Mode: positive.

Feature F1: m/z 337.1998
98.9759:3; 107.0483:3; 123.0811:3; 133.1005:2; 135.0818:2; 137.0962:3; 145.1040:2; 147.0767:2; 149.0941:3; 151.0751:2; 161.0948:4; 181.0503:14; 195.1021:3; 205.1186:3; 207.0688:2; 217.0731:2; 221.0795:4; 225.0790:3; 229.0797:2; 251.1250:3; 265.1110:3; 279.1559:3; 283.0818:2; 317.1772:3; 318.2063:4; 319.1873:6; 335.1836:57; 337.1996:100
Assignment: Neutral losses: H2O to 319.1873. Candidate ion formulas, none certain: C14H29N2O7+, score 0.24; C17H30NaO5+, score 0.09. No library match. Retention time: 4.4 min.

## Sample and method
Species: Homo sapiens
Mass spectrometer: maXis
Study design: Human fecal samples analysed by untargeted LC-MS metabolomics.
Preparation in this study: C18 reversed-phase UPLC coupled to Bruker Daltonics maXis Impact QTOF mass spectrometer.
This injection: method: C18 reversed-phase UPLC, Bruker maXis Impact QTOF; material: feces
Data set: ONR - Human- QTOF
Repository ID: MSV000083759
